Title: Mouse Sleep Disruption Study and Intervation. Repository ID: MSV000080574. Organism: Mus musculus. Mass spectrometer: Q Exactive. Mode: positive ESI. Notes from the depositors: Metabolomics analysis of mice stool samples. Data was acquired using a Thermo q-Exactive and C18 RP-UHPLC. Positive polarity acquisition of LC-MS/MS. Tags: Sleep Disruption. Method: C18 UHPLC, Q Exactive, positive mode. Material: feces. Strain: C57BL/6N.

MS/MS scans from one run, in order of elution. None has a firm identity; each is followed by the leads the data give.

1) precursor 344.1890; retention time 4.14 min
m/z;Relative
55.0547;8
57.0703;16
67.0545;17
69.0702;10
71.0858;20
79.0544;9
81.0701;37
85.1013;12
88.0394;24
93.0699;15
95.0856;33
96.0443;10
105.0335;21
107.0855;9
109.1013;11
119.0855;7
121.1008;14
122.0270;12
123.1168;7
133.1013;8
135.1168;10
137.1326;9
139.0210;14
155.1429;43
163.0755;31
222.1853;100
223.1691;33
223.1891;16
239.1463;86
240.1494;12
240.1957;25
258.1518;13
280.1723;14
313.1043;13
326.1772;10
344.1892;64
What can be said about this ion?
Losses from the precursor: H2O to 326.1772, CH2O2 + H2O to 280.1723. Ion C17H30NO4S+, likely [M+H]+ of C17H29NO4S; structure open.

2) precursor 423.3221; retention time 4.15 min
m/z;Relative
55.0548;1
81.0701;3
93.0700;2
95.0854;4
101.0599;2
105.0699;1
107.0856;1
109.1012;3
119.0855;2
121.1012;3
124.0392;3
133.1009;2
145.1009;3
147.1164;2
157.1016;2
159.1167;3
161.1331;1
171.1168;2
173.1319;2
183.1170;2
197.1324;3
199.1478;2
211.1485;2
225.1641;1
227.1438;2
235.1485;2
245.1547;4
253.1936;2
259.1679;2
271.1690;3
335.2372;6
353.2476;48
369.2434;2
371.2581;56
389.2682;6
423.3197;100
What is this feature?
Best ion formula, uncertain: C24H43N2O4+. A better scan would help confirm this. Some main peaks are unassigned, so the spectrum may be mixed.

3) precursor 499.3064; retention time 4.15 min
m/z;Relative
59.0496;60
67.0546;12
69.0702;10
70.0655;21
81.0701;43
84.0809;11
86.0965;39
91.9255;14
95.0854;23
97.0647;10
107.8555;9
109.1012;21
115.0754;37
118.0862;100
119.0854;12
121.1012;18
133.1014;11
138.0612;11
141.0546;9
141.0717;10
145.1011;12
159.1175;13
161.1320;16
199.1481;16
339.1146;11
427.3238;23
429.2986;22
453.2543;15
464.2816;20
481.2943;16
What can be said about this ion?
Losses from the precursor: H2O to 481.2943. By mass alone: 121.1012 C9H13+, 118.0862 C5H12NO2+, 109.1012 C8H13+, 95.0854 C7H11+, 86.0965 C5H12N+, 81.0701 C6H9+, 70.0655 C4H8N+, 59.0496 C3H7O+. Tentative formulas, best first: C31H39N4O2+ (score 0.18, explains 87%).

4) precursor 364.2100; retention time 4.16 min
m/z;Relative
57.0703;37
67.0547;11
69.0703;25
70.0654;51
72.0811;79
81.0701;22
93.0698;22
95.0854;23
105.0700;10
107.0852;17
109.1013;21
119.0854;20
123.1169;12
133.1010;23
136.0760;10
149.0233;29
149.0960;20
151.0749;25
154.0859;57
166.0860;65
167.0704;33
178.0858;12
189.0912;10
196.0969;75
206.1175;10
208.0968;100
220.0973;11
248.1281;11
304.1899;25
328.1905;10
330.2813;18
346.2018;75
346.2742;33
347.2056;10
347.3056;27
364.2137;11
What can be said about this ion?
Losses from the precursor: C2H4O2 to 304.1899. Ion C20H30NO5+, likely [M+H]+ of C20H29NO5; structure open.

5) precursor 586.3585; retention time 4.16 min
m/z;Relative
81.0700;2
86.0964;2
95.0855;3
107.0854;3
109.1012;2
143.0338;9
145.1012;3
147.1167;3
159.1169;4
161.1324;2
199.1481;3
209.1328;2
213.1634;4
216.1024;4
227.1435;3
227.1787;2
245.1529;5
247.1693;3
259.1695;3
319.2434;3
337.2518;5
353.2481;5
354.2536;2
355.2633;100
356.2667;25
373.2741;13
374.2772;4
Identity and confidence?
Ion C30H52NO10+, likely [M+NH4]+ of C30H48O10; structure open. Some main peaks are unassigned, so the spectrum may be mixed.

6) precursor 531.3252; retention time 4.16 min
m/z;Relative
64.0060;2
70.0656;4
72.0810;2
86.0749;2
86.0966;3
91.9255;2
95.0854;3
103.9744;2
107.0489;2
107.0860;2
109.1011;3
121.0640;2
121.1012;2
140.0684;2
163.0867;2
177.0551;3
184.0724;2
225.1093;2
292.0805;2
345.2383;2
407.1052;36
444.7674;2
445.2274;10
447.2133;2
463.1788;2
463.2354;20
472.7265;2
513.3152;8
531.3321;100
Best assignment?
Losses from the precursor: H2O to 513.3152. By mass alone: 121.1012 C9H13+, 109.1011 C8H13+, 107.0860 C8H11+, 95.0854 C7H11+, 86.0966 C5H12N+, 72.0810 C4H10N+, 70.0656 C4H8N+.

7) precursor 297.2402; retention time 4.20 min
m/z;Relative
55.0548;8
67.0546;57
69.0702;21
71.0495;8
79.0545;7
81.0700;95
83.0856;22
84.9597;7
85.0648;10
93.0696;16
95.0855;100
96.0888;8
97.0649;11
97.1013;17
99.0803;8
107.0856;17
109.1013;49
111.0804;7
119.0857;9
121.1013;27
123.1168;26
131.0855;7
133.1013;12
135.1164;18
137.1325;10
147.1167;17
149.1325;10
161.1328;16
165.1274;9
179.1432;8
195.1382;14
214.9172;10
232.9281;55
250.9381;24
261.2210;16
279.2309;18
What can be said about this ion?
Losses from the precursor: H2O to 279.2309. Best ion formula, uncertain: C18H33O3+. A better scan would help confirm this.

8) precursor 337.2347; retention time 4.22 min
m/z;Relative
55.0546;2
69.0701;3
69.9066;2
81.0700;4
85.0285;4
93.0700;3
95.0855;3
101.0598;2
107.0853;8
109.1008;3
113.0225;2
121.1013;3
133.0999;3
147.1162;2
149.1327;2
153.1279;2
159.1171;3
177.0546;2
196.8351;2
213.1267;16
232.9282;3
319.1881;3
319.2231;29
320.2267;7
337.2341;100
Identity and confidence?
Losses from the precursor: H2O to 319.2231. By mass alone: 121.1013 C9H13+, 109.1008 C8H13+, 107.0853 C8H11+, 95.0855 C7H11+, 93.0700 C7H9+, 85.0285 C4H5O2+, 81.0700 C6H9+, 69.0701 C5H9+.

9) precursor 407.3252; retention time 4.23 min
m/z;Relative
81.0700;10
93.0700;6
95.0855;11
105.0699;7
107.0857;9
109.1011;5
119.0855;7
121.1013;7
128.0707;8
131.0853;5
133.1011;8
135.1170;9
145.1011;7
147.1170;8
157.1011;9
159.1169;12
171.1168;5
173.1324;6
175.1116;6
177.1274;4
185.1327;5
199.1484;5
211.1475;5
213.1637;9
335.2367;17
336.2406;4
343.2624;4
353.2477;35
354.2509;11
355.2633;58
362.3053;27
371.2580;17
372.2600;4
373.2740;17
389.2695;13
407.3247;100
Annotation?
Losses from the precursor: CH3NO to 362.3053. By mass alone: 159.1169 C12H15+, 157.1011 C12H13+, 147.1170 C11H15+, 135.1170 C10H15+, 133.1011 C10H13+, 107.0857 C8H11+, 95.0855 C7H11+, 81.0700 C6H9+.

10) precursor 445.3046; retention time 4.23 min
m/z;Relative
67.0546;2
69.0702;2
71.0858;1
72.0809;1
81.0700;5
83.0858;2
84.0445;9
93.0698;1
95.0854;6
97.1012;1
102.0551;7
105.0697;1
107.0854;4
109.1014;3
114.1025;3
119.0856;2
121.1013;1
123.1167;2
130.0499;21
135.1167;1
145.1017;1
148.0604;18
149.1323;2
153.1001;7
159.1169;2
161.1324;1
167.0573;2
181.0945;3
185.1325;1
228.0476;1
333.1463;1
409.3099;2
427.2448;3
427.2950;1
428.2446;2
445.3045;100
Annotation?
Ion C24H42N2NaO4+, likely [M+Na]+ of C24H42N2O4; structure open. Another ion of the same compound would help confirm this.

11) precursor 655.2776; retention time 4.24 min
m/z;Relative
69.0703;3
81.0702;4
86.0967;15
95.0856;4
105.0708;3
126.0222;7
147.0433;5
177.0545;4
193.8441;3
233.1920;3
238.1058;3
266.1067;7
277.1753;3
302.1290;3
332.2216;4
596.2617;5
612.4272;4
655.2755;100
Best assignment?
Best ion formula, uncertain: C36H39N4O8+. A better scan would help confirm this.

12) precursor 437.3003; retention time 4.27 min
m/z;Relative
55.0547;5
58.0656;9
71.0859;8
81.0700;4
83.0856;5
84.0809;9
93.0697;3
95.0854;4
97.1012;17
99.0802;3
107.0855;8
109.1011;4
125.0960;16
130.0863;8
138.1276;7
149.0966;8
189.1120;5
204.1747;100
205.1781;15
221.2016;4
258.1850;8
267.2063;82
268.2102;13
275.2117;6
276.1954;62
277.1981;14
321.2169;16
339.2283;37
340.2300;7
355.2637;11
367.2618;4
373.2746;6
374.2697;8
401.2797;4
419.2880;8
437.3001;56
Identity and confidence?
Best ion formula, uncertain: C24H41N2O5+.

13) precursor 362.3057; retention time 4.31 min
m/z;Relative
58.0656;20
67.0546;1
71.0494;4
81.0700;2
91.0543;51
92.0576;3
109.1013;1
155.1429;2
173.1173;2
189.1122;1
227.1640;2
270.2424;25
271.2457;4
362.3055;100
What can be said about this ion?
[M]+ of C23H40NO2; probably C[N+](C)(CCCCCCCCCCCCCC(=O)O)Cc1ccccc1 or a near isomer.
Possible structures for C23H40NO2 [M]+ (probability): C[N+](C)(CCCCCCCCCCCCCC(=O)O)Cc1ccccc1: 75%; other: 25%

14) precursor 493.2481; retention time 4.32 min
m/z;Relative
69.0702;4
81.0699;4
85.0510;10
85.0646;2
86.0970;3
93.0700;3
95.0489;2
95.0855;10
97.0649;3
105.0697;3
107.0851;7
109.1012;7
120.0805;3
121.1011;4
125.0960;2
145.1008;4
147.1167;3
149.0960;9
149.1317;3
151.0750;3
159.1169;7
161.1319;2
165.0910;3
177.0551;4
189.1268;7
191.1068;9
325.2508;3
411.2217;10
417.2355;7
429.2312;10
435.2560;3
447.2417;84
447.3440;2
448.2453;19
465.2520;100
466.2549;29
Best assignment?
Losses from the precursor: CO to 465.2520, CH2O2 to 447.2417, CH2O2 + H2O to 429.2312. By mass alone: 159.1169 C12H15+, 109.1012 C8H13+, 107.0851 C8H11+, 95.0855 C7H11+. Tentative formulas, best first: C24H37N4O5S+ (score 0.24, explains 86%).

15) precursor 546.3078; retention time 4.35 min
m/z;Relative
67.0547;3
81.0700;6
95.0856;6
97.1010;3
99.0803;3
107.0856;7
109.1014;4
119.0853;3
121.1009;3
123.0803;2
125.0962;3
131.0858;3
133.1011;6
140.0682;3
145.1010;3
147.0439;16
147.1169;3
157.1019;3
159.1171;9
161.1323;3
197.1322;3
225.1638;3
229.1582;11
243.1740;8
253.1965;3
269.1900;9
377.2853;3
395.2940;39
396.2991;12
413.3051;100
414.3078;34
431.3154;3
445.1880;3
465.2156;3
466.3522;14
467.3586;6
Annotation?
Losses from the precursor: SO3 to 466.3522. Best ion formula, uncertain: C27H48NO8S+.

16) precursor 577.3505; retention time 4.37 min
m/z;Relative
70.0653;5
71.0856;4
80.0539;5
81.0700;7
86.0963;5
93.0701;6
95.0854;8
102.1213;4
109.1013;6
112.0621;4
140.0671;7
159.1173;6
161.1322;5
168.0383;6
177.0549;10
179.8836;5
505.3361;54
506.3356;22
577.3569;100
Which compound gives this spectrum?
By mass alone: 161.1322 C12H17+, 159.1173 C12H15+, 109.1013 C8H13+, 95.0854 C7H11+, 93.0701 C7H9+, 86.0963 C5H12N+, 81.0700 C6H9+, 70.0653 C4H8N+.
